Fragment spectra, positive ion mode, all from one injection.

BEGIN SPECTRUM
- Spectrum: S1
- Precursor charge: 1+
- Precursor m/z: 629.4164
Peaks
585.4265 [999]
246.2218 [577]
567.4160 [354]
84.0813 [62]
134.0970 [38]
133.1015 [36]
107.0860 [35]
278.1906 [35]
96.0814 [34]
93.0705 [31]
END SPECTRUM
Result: Best ion formula, uncertain: C36H57N2O7+. Observed at 445 s.
Fragment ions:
- 84.0813 C5H10N+
- 246.2218 C17H28N+
- 567.4160 C35H55N2O4+ loss of CH2O3
- 585.4265 C35H57N2O5+ loss of CO2

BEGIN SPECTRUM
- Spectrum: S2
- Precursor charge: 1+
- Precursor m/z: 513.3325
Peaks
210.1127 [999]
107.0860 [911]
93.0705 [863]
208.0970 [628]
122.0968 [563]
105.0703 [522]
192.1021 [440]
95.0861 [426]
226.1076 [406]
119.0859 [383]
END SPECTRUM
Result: Best ion formula, uncertain: C30H45N2O5+. Observed at 441 s.
Fragment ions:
- 93.0705 C7H9+
- 95.0861 C7H11+
- 105.0703 C8H9+
- 107.0860 C8H11+
- 119.0859 C9H11+
- 122.0968 C8H12N+
- 192.1021 C11H14NO2+
- 208.0970 C11H14NO3+
- 210.1127 C11H16NO3+
- 226.1076 C11H16NO4+

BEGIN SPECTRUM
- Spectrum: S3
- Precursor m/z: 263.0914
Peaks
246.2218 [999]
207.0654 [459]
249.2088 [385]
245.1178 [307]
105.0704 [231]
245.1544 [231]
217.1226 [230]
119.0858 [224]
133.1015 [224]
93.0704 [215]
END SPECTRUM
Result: Best ion formula, uncertain: C14H15O5+. Observed at 438 s.
Fragment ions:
- 93.0704 C7H9+
- 105.0704 C8H9+
- 119.0858 C9H11+
- 207.0654 C11H11O4+ loss of C3H4O

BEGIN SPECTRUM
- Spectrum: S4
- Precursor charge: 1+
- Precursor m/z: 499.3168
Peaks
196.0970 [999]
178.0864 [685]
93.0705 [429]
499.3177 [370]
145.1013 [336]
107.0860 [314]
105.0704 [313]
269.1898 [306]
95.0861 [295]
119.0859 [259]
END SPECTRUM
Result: Best ion formula, uncertain: C29H43N2O5+. A better scan would help confirm this. Observed at 439 s.
Fragment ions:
- 93.0705 C7H9+
- 95.0861 C7H11+
- 105.0704 C8H9+
- 107.0860 C8H11+
- 119.0859 C9H11+
- 178.0864 C10H12NO2+
- 196.0970 C10H14NO3+
- 499.3177 C29H43N2O5+ precursor

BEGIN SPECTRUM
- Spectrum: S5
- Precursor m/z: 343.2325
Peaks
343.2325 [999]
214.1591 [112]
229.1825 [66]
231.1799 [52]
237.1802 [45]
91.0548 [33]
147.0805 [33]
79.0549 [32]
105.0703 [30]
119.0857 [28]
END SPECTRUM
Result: Fragments with one fitting formula: 119.0857 C9H11+, 105.0703 C8H9+, 91.0548 C7H7+, 79.0549 C6H7+. Observed at 451 s.

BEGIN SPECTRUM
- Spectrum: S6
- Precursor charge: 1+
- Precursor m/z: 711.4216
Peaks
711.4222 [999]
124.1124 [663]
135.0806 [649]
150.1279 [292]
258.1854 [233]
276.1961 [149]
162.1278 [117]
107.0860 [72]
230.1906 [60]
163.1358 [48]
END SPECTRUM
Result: Formula candidates: C40H59N2O9+ 0.54. If right, neutral C40H58N2O9, [M+H]+. If C40H59N2O9+: assigned ions: 276.1961 C17H26NO2+, 258.1854 C17H24NO+, 230.1906 C16H24N+, 162.1278 C11H16N+, 150.1279 C10H16N+, 135.0806 C9H11O+, 124.1124 C8H14N+, 107.0860 C8H11+. Observed at 441 s.

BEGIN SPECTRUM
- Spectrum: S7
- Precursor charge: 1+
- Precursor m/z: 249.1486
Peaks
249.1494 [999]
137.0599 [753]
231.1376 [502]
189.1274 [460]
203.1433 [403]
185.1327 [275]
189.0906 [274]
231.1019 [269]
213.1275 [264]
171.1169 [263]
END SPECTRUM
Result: Likely formula C15H20O3 ([M+H]+, ion C15H21O3+). Observed at 444 s.
Fragment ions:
- 137.0599 C8H9O2+
- 171.1169 C13H15+ loss of C2H6O3
- 185.1327 C14H17+ loss of CH2O2 + H2O
- 189.1274 C13H17O+ loss of C2H4O2
- 203.1433 C14H19O+ loss of CH2O2
- 213.1275 C15H17O+ loss of 2 H2O
- 249.1494 C15H21O3+ precursor

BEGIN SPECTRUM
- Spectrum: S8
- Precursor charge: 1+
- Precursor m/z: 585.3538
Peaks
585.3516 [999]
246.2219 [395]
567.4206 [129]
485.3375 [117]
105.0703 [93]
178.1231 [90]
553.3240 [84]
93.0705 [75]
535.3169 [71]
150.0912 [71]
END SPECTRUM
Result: Fragments with one fitting formula: 105.0703 C8H9+, 93.0705 C7H9+. Observed at 443 s.

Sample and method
Source given for the study: environmental samples
Instrument: Q Exactive
Preparation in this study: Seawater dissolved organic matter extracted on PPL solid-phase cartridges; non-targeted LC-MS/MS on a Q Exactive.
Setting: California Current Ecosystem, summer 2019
Extract: PPL solid-phase extraction
Material: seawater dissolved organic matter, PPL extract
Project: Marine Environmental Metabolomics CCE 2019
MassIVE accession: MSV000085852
